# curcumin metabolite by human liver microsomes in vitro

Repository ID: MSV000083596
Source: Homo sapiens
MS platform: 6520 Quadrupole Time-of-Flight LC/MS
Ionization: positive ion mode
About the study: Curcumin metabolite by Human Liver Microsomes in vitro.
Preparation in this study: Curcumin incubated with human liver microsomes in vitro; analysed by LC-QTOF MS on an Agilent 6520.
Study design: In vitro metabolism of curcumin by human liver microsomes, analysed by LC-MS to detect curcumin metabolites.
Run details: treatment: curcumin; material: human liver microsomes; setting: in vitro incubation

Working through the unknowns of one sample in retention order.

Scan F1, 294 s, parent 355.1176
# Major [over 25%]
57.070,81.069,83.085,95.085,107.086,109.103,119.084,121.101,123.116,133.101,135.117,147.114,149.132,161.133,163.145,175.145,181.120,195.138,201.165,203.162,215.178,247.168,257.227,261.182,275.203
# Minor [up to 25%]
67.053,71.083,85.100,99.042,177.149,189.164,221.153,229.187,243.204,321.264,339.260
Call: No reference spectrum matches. No formula scored well. By mass alone: 161.133 C12H17+, 149.132 C11H17+, 135.117 C10H15+, 133.101 C10H13+, 123.116 C9H15+, 121.101 C9H13+, 95.085 C7H11+, 83.085 C6H11+, 81.069 C6H9+, 67.053 C5H7+, 57.070 C4H9+.

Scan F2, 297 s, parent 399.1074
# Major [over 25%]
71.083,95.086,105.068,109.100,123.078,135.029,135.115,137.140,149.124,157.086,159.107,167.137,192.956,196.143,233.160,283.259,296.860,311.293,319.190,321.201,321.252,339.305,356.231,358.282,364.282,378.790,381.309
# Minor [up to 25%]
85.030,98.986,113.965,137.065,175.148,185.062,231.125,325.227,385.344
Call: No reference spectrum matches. No formula scored well. By mass alone: 157.086 C8H13O3+, 109.100 C8H13+, 95.086 C7H11+.

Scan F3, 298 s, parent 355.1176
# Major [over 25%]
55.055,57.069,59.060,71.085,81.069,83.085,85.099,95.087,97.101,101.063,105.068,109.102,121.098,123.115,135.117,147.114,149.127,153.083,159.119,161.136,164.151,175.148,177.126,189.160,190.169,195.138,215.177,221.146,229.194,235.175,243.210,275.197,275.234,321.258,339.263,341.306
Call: Tentative composition C20H19O6+. The call may need more than this one scan. Some main peaks are unassigned, so the spectrum may be mixed.

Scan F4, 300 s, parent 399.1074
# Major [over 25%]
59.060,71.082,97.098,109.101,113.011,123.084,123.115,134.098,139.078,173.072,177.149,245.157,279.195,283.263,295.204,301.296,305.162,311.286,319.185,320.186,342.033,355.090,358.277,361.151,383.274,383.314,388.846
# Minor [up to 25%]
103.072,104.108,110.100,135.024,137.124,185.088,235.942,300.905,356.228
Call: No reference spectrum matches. No formula scored well. By mass alone: 109.101 C8H13+, 59.060 C2H7N2+.

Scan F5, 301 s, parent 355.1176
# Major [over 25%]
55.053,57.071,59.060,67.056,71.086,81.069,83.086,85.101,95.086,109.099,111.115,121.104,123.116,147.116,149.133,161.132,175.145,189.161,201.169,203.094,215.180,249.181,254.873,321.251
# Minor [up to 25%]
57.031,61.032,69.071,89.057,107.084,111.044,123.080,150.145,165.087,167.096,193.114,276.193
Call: Tentative composition C20H19O6+. Some main peaks are unassigned, so the spectrum may be mixed.

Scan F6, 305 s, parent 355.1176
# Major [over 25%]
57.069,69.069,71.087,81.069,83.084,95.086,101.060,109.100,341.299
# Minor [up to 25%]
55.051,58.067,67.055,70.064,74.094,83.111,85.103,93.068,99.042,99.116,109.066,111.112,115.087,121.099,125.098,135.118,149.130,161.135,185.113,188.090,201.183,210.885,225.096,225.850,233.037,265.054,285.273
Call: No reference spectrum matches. No formula scored well. By mass alone: 115.087 C5H11N2O+, 109.100 C8H13+, 101.060 C5H9O2+, 99.116 C7H15+, 95.086 C7H11+, 83.084 C6H11+, 81.069 C6H9+, 69.069 C5H9+, 67.055 C5H7+, 57.069 C4H9+.

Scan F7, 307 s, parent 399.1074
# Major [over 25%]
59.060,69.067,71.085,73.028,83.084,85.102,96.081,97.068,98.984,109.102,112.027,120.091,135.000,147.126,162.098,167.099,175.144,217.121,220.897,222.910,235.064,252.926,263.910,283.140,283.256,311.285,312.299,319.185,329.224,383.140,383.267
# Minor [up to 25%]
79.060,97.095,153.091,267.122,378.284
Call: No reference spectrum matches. No formula scored well. By mass alone: 96.081 C6H10N+, 85.102 C6H13+, 83.084 C6H11+, 73.028 C3H5O2+, 71.085 C5H11+, 59.060 C2H7N2+.

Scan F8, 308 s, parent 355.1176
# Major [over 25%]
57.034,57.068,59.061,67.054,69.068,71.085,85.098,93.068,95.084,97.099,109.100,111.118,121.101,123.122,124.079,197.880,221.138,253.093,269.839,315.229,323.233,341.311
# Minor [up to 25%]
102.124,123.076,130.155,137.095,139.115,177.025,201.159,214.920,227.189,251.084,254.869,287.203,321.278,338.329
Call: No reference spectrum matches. No formula scored well. By mass alone: 121.101 C9H13+, 71.085 C5H11+, 67.054 C5H7+, 59.061 C2H7N2+, 57.034 C3H5O+.

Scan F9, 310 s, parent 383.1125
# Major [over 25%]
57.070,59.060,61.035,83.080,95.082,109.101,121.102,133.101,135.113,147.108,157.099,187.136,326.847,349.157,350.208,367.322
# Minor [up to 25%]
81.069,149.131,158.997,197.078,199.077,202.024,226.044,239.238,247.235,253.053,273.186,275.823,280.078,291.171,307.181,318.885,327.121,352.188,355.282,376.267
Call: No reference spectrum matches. No formula scored well. By mass alone: 135.113 C5H15N2O2+, 133.101 C10H13+, 109.101 C8H13+, 59.060 C2H7N2+, 57.070 C4H9+.

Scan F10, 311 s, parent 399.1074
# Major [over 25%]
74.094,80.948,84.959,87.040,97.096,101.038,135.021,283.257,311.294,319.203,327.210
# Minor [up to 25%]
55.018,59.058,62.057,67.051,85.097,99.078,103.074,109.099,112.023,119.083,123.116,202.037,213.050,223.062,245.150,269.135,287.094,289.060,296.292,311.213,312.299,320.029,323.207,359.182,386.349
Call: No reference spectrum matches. No formula scored well. By mass alone: 123.116 C9H15+, 101.038 C8H5+, 55.018 C3H3O+.

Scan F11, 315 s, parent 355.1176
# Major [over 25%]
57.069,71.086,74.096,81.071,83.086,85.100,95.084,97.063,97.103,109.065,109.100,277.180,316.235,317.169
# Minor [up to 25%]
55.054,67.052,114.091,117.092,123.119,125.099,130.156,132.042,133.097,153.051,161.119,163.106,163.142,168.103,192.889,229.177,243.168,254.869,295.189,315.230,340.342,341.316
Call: Tentative composition C20H19O6+. Some main peaks are unassigned, so the spectrum may be mixed.

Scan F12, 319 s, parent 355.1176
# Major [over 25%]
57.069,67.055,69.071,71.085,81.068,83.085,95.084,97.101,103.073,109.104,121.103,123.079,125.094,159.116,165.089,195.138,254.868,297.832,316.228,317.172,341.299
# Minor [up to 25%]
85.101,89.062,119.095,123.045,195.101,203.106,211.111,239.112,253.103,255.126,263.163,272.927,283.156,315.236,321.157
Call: Tentative composition C20H19O6+. A better scan would help confirm this. Some main peaks are unassigned, so the spectrum may be mixed.

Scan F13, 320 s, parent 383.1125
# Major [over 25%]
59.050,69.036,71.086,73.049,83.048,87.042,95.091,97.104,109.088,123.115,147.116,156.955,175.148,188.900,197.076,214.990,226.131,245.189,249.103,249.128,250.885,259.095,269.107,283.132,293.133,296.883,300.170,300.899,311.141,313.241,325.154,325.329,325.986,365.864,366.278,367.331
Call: Tentative composition C21H19O7+. Some main peaks are unassigned, so the spectrum may be mixed.

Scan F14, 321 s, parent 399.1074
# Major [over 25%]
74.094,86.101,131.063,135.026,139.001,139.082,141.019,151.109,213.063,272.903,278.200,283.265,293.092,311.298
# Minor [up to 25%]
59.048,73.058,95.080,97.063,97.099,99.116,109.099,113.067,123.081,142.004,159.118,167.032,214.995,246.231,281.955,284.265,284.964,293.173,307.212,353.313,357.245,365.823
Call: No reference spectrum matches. No formula scored well. By mass alone: 141.019 C6H5O4+, 99.116 C7H15+.

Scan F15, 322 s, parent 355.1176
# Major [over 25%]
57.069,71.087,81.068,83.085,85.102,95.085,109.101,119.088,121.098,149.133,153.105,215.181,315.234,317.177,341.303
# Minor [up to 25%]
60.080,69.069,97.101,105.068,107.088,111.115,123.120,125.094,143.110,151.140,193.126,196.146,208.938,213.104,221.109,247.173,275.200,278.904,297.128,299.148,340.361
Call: Tentative composition C20H19O6+. Some main peaks are unassigned, so the spectrum may be mixed.

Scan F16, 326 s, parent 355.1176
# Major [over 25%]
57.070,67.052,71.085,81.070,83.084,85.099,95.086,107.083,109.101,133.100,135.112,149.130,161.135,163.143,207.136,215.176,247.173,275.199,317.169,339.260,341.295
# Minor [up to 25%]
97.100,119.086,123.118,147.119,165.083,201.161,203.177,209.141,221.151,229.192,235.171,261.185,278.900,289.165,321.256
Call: Tentative composition C20H19O6+. Some main peaks are unassigned, so the spectrum may be mixed.
